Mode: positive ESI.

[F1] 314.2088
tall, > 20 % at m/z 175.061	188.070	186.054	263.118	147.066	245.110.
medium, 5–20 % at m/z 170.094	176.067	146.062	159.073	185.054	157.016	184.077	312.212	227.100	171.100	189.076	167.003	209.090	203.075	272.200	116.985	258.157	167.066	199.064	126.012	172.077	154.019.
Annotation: Ion formula probably C20H28NO2+. Elutes at 321 s.

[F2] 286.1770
tall, > 20 % at m/z 175.063	186.058	188.070 [C11H10NO2+]	147.067.
medium, 5–20 % at m/z 146.058	202.083	200.066	174.054 [C10H8NO2+]	189.069	130.065 [C9H8N+]	284.335	159.065	187.057.
short, ≤ 5 % at m/z 198.096	213.075	129.064.
Annotation: Likely formula C18H23NO2 ([M+H]+, ion C18H24NO2+). Elutes at 324 s.
Structure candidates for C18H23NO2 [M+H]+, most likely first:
  1-hydroxy-2-(non-1-en-1-yl)quinolin-4-one, CCCCCCCC=Cc1cc(=O)c2ccccc2n1O, p=19%
  1-hydroxy-2-[(E)-non-2-enyl]quinolin-4-one, CCCCCCC=CCc1cc(=O)c2ccccc2n1O, p=4%
  not listed, p=77%

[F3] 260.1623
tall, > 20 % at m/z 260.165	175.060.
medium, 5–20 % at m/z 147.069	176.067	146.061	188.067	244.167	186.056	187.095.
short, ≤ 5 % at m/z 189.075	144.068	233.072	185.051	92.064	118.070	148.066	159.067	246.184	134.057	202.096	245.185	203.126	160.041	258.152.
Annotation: Likely formula C16H21NO2 ([M+H]+, ion C16H22NO2+). Elutes at 344 s.

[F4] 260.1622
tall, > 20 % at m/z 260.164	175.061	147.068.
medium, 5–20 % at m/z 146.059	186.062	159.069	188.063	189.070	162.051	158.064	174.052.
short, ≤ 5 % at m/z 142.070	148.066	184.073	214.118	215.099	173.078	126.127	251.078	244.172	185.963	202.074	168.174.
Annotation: Likely formula C16H21NO2 ([M+H]+, ion C16H22NO2+). Elutes at 347 s.

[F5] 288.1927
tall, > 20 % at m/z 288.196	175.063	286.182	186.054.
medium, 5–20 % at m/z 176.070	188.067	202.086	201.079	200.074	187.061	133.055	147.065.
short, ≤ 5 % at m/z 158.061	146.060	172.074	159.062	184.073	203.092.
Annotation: Ion formula probably C18H26NO2+. Elutes at 356 s.

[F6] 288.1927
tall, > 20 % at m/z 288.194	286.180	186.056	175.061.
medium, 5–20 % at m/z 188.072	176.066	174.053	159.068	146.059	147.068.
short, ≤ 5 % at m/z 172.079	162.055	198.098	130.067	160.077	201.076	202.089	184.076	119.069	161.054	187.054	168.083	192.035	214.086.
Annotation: Composition C18H26NO2+; not identified further. Elutes at 358 s.

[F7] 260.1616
tall, > 20 % at m/z 175.062	188.069 [C11H10NO2+].
medium, 5–20 % at m/z 258.148	146.057	200.067	160.065	234.904	130.065 [C9H8N+]	162.055 [C9H8NO2+]	147.062	186.064	176.059	201.123	173.069	190.088 [C11H12NO2+]	172.075 [C11H10NO+]	159.072	174.063.
Annotation: [M+H]+ of C16H21NO2; best candidate, uncertain: 2-heptyl-3-hydroxy-4(1H)-Quinolone, CCCCCCCc1nc2ccccc2c(O)c1O. Elutes at 358 s.
Structure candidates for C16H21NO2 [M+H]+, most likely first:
  2-heptyl-3-hydroxy-4(1H)-Quinolone, CCCCCCCc1nc2ccccc2c(O)c1O, p=52%
  not listed, p=48%

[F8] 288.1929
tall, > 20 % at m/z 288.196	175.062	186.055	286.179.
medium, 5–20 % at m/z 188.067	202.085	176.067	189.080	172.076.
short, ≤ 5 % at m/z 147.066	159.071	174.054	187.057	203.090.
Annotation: Composition C18H26NO2+; not identified further. Elutes at 368 s.

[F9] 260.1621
tall, > 20 % at m/z 260.166	175.063.
medium, 5–20 % at m/z 146.061 [C9H8NO+]	147.066	188.070 [C11H10NO2+]	187.060	130.065 [C9H8N+]	159.091.
short, ≤ 5 % at m/z 172.073	186.073	189.070	258.162	178.818.
Annotation: [M+H]+ of C16H21NO2; probably 2-heptyl-3-hydroxy-4(1H)-Quinolone, CCCCCCCc1nc2ccccc2c(O)c1O or a near isomer. Elutes at 375 s.
Structure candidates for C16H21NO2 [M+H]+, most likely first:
  2-heptyl-3-hydroxy-4(1H)-Quinolone, CCCCCCCc1nc2ccccc2c(O)c1O, p=44%
  not listed, p=56%

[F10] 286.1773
tall, > 20 % at m/z 186.053 [C11H8NO2+]	286.181 [C18H24NO2+ precursor]	175.062.
medium, 5–20 % at m/z 188.067	187.064	159.066	147.065	172.075 [C11H10NO+]	190.088 [C11H12NO2+]	214.090	201.078	202.086 [C12H12NO2+]	198.083	200.073 [C12H10NO2+]	146.065	185.060 [C12H9O2+]	115.056 [C9H7+]	176.071 [C10H10NO2+]	160.090	268.162	284.320	142.055.
short, ≤ 5 % at m/z 273.212	212.136	244.128	189.078	145.049.
Annotation: Likely formula C18H23NO2 ([M+H]+, ion C18H24NO2+). Elutes at 377 s.
Structure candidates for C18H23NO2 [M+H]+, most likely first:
  1-hydroxy-2-(non-1-en-1-yl)quinolin-4-one, CCCCCCCC=Cc1cc(=O)c2ccccc2n1O, p=31%
  CCCCCCCC=Cc1[nH]c2ccccc2c(=O)c1O (in silico), p=12%
  not listed, p=57%

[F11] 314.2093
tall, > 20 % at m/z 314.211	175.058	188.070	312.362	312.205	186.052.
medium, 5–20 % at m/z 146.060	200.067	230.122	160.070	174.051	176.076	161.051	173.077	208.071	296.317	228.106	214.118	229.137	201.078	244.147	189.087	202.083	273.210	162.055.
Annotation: Ion formula probably C20H28NO2+. Much of the strong signal is not assigned to this ion. Elutes at 390 s.

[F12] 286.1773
tall, > 20 % at m/z 286.182 [C18H24NO2+ precursor]	175.061	186.055 [C11H8NO2+]	147.065	200.069 [C12H10NO2+]	146.059 [C9H8NO+].
medium, 5–20 % at m/z 188.074	284.298	174.053 [C10H8NO2+]	202.086 [C12H12NO2+]	159.070	162.055 [C9H8NO2+]	176.067	184.075 [C12H10NO+]	187.060	185.069	201.078.
short, ≤ 5 % at m/z 168.082 [C12H10N+]	198.088	215.089	102.090 [C5H12NO+]	171.071	133.048	148.076 [C9H10NO+]	88.072	196.084	156.082 [C11H10N+]	167.068.
Annotation: Ion formula probably C18H24NO2+. Elutes at 391 s.
Structure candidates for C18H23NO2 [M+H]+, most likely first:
  1-hydroxy-2-(non-1-en-1-yl)quinolin-4-one, CCCCCCCC=Cc1cc(=O)c2ccccc2n1O, p=15%
  not listed, p=85%

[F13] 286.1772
tall, > 20 % at m/z 286.179 [C18H24NO2+ precursor]	175.062	186.054 [C11H8NO2+].
medium, 5–20 % at m/z 188.069 [C11H10NO2+]	146.060 [C9H8NO+]	187.056	159.068	284.300	184.076 [C12H10NO+]	202.088 [C12H12NO2+]	198.086	174.060	162.051	201.080.
short, ≤ 5 % at m/z 176.071 [C10H10NO2+]	200.072 [C12H10NO2+]	172.072	157.046	147.071	161.059 [C10H9O2+]	148.035	170.060 [C11H8NO+]	212.079	214.083	249.132	203.090	270.194	183.088.
Annotation: Ion formula probably C18H24NO2+. Elutes at 398 s.
Structure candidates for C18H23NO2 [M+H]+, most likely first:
  1-hydroxy-2-(non-1-en-1-yl)quinolin-4-one, CCCCCCCC=Cc1cc(=O)c2ccccc2n1O, p=32%
  1-hydroxy-2-[(E)-non-2-enyl]quinolin-4-one, CCCCCCC=CCc1cc(=O)c2ccccc2n1O, p=4%
  not listed, p=64%

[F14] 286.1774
tall, > 20 % at m/z 286.179 [C18H24NO2+ precursor]	175.064	186.054 [C11H8NO2+]	188.069 [C11H10NO2+]	147.067.
medium, 5–20 % at m/z 159.068	174.055 [C10H8NO2+]	187.053	176.065	146.060 [C9H8NO+]	200.065	201.079	189.076	190.080	258.188 [C17H24NO+]	198.080	245.185.
short, ≤ 5 % at m/z 104.045	142.048	184.069	229.215	89.056	162.145	202.106	197.077	158.056	212.108 [C14H14NO+]	133.056.
Annotation: Likely formula C18H23NO2 ([M+H]+, ion C18H24NO2+). Elutes at 419 s.
Structure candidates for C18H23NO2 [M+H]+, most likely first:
  1-hydroxy-2-(non-1-en-1-yl)quinolin-4-one, CCCCCCCC=Cc1cc(=O)c2ccccc2n1O, p=19%
  1-hydroxy-2-[(E)-non-2-enyl]quinolin-4-one, CCCCCCC=CCc1cc(=O)c2ccccc2n1O, p=4%
  not listed, p=77%

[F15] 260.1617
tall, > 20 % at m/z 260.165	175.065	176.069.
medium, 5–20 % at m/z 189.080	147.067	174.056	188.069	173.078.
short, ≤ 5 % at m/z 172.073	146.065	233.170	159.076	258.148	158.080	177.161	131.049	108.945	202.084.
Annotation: Ion formula probably C16H22NO2+. Elutes at 466 s.

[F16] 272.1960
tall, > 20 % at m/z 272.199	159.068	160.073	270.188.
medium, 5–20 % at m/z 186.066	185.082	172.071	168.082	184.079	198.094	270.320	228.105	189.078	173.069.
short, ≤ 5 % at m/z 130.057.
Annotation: Likely magnesium adduct ion: MgC13H27N3Na+. This scan alone may not settle the call. Elutes at 470 s.

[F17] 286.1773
tall, > 20 % at m/z 175.062	186.055 [C11H8NO2+]	188.064	146.059 [C9H8NO+]	176.067.
medium, 5–20 % at m/z 200.067	147.066	189.083	187.056	201.077	159.074	158.056	239.874	174.056 [C10H8NO2+]	172.078	181.076	144.022	131.056	242.170	284.331	183.071	133.048	156.075	228.106	243.123	257.103	202.101.
short, ≤ 5 % at m/z 216.109.
Annotation: Likely formula C18H23NO2 ([M+H]+, ion C18H24NO2+). Elutes at 476 s.
Structure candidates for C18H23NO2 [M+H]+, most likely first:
  1-hydroxy-2-(non-1-en-1-yl)quinolin-4-one, CCCCCCCC=Cc1cc(=O)c2ccccc2n1O, p=19%
  1-hydroxy-2-[(E)-non-2-enyl]quinolin-4-one, CCCCCCC=CCc1cc(=O)c2ccccc2n1O, p=4%
  not listed, p=77%

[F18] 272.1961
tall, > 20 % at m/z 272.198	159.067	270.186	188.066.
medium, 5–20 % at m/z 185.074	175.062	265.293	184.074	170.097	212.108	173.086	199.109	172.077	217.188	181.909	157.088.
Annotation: Likely magnesium adduct ion: MgC13H27N3Na+. This scan alone may not settle the call. Elutes at 485 s.

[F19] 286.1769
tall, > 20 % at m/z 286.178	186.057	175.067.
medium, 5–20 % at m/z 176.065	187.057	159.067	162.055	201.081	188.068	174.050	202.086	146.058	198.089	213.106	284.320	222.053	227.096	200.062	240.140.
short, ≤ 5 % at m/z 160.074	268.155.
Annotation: Likely formula C18H23NO2 ([M+H]+, ion C18H24NO2+). Much of the strong signal is not assigned to this ion. Elutes at 489 s.

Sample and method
Sample origin: Pseudomonas aeruginosa
Acquired on: microTOF LC
Genotype: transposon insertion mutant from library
Strain: PA14
Extract: ethyl acetate/methanol
Project: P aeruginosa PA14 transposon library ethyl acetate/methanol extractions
